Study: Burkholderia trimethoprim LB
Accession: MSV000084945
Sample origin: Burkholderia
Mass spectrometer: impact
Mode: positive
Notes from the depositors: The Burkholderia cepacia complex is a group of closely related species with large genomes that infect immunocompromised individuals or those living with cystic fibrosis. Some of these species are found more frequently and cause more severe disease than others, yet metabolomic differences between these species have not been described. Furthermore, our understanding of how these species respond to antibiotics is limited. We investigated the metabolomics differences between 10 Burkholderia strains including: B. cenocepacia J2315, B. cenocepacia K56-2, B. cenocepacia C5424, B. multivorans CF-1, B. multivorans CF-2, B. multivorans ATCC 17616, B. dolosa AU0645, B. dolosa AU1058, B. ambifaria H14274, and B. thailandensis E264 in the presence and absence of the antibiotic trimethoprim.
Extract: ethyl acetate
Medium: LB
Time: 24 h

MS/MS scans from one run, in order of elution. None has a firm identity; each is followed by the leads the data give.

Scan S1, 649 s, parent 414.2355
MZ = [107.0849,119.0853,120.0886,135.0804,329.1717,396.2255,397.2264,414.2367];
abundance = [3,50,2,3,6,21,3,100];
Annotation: Ion C21H33N3NaO4+, likely [M+Na]+ of C21H33N3O4; structure open. Class: Benzene and substituted derivatives. Another ion of the same compound would help confirm this. (p = 0.87).
Assigned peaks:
414.2367 precursor
396.2255 C21H31N3NaO3+ (H2O lost)
329.1717 C18H26NaO4+ (C3H7N3 lost)
135.0804 C9H11O+
119.0853 C9H11+
107.0849 C8H11+

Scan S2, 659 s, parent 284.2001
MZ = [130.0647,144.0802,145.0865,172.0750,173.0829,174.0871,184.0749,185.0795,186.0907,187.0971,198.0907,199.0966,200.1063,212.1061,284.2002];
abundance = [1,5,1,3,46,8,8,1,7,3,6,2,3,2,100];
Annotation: [M+H]+ of C19H25NO; best candidate, uncertain: 3-methyl-2-[(E)-non-2-enyl]-1H-quinolin-4-one, CCCCCCC=CCc1[nH]c2ccccc2c(=O)c1C. Class: Quinolines and derivatives. (p = 0.62).
Structure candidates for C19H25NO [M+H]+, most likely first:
3-methyl-2-[(E)-non-2-enyl]-1H-quinolin-4-one, CCCCCCC=CCc1[nH]c2ccccc2c(=O)c1C (0.62)
2-methyl-3-[(Z)-non-2-enyl]-1H-quinolin-4-one, CCCCCCC=CCc1c(C)[nH]c2ccccc2c1=O (0.06)
something else (0.32)
Assigned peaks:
284.2002 precursor
212.1061 C14H14NO+ (C5H12 lost)
200.1063 C13H14NO+ (C6H12 lost)
198.0907 C13H12NO+ (C6H14 lost)
186.0907 C12H12NO+ (C7H14 lost)
184.0749 C12H10NO+
173.0829 C11H11NO+•
172.0750 C11H10NO+
144.0802 C10H10N+

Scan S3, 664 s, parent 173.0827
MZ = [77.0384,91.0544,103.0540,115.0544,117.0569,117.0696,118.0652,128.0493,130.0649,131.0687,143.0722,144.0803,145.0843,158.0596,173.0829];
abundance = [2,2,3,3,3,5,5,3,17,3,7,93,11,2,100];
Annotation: By mass alone: 144.0803 C10H10N+, 130.0649 C9H8N+, 117.0696 C9H9+. Often a marker: 130.0649 (indole methylene); isomers are possible.

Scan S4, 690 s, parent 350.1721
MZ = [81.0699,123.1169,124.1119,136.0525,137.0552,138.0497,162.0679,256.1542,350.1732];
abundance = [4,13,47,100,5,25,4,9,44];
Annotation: By mass alone: 124.1119 C8H14N+, 123.1169 C9H15+.

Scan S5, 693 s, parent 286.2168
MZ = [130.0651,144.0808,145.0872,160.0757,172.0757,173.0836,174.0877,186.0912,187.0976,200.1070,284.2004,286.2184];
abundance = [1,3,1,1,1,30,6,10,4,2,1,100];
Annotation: Tentative formulas, best first: C19H28NO+ 0.74. If right, neutral C19H27NO, [M+H]+. Under C19H28NO+: fragments: 200.1070 C13H14NO+, 186.0912 C12H12NO+, 144.0808 C10H10N+.

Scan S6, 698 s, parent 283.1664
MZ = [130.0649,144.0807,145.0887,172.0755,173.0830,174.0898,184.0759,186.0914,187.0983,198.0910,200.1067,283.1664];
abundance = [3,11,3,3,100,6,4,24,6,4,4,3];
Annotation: Tentative composition C17H24NaO2+. Another ion of the same compound would help confirm this. Some main peaks are unassigned, so the spectrum may be mixed.

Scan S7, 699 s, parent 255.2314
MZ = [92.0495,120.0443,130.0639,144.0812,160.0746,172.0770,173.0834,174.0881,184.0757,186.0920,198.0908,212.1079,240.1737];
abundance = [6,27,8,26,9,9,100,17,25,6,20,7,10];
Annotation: Unassigned.

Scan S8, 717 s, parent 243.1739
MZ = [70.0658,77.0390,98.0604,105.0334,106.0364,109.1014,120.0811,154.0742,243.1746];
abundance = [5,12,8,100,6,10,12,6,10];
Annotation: Tentative formulas, best first: C17H23O+ 0.82. Under C17H23O+: fragments: 109.1014 C8H13+, 105.0334 C7H5O+, 77.0390 C6H5+.

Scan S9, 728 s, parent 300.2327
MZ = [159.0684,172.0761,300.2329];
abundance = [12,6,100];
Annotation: Ion C20H30NO+, likely [M+H]+ of C20H29NO; structure open. Class: Quinolines and derivatives. This scan alone may not settle the call. (p = 0.75).
Structure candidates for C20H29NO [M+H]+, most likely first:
2-Undecyl-4(1H)-quinolinone, CCCCCCCCCCCc1cc(=O)c2ccccc2[nH]1 (0.28)
something else (0.72)
Assigned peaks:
300.2329 precursor
172.0761 C11H10NO+
159.0684 C10H9NO+•

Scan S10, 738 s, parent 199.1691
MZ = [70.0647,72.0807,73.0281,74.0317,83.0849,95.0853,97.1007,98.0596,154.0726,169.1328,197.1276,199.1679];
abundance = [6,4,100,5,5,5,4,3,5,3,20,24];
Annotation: Likely the lipid FA 12:1 (C12H22O2, [M+H]+). (p = 0.85).
Assigned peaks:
199.1679 precursor
97.1007 C7H13+
95.0853 C7H11+
83.0849 C6H11+
73.0281 C3H5O2+

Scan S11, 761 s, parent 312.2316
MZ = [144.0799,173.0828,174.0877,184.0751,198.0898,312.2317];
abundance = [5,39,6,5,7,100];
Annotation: [M+H]+ of C21H29NO; a weak lead is CCCCCCCCC=CCc1[nH]c2ccccc2c(=O)c1C or something close to it. Class: Quinolines and derivatives. (p = 0.55).
Structure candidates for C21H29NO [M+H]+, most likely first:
CCCCCCCCC=CCc1[nH]c2ccccc2c(=O)c1C (0.55)
CCCCCCCC=CCCc1cc(=O)c2ccccc2n1C (in silico) (0.04)
something else (0.41)
Assigned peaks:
312.2317 precursor
184.0751 C12H10NO+
173.0828 C11H11NO+•
144.0799 C10H10N+

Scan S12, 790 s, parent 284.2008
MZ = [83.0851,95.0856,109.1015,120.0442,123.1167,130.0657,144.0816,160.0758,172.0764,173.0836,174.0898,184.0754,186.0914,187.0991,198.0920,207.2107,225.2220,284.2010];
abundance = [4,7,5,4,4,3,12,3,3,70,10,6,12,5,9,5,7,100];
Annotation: [M+H]+ of C19H25NO; best candidate, uncertain: 3-methyl-2-[(E)-non-2-enyl]-1H-quinolin-4-one, CCCCCCC=CCc1[nH]c2ccccc2c(=O)c1C. Class: Quinolines and derivatives. (p = 0.59).
Structure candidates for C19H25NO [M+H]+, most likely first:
3-methyl-2-[(E)-non-2-enyl]-1H-quinolin-4-one, CCCCCCC=CCc1[nH]c2ccccc2c(=O)c1C (0.59)
2-methyl-3-[(Z)-non-2-enyl]-1H-quinolin-4-one, CCCCCCC=CCc1c(C)[nH]c2ccccc2c1=O (0.06)
something else (0.35)
Assigned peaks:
284.2010 precursor
198.0920 C13H12NO+ (C6H14 lost)
186.0914 C12H12NO+ (C7H14 lost)
184.0754 C12H10NO+
173.0836 C11H11NO+•
172.0764 C11H10NO+
160.0758 C10H10NO+
130.0657 C9H8N+
123.1167 C9H15+
120.0442 C7H6NO+
109.1015 C8H13+
95.0856 C7H11+
83.0851 C6H11+

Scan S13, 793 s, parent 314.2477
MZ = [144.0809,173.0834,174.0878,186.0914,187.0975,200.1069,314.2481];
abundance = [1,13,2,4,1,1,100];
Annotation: [M+H]+ of C21H31NO; a weak lead is 3-methyl-2-undecyl-1H-quinolin-4-one, CCCCCCCCCCCc1[nH]c2ccccc2c(=O)c1C or something close to it. Class: Quinolines and derivatives. (p = 0.60).
Structure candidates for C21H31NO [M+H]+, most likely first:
3-methyl-2-undecyl-1H-quinolin-4-one, CCCCCCCCCCCc1[nH]c2ccccc2c(=O)c1C (0.60)
1-methyl-2-undecylquinolin-4-one, CCCCCCCCCCCc1cc(=O)c2ccccc2n1C (0.12)
something else (0.28)
Assigned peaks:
314.2481 precursor
200.1069 C13H14NO+
186.0914 C12H12NO+
173.0834 C11H11NO+•
144.0809 C10H10N+

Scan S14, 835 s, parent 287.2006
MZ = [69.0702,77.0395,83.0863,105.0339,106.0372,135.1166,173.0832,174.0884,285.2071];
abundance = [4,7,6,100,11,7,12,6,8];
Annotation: Tentative composition C19H27O2+. (p = 0.73).
Assigned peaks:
135.1166 C10H15+
105.0339 C7H5O+
83.0863 C6H11+
77.0395 C6H5+

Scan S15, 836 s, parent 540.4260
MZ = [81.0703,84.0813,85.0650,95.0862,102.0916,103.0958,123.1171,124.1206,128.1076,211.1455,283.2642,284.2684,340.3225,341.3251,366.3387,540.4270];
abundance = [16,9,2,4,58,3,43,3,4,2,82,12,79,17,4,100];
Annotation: Ion C31H58NO6+, likely [M+H]+ of C31H57NO6; structure open. Class: Fatty Acyls. (p = 0.79).
Structure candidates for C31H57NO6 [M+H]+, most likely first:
CCCCCCCCCCCCCCCC(=O)OCCN1C(C)(C)CC(OC(=O)CCC(=O)O)CC1(C)C (in silico) (0.23)
something else (0.77)
Assigned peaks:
540.4270 precursor
340.3225 C21H42NO2+
283.2642 C18H35O2+
128.1076 C7H14NO+
123.1171 C9H15+
102.0916 C5H12NO+
95.0862 C7H11+
84.0813 C5H10N+
81.0703 C6H9+
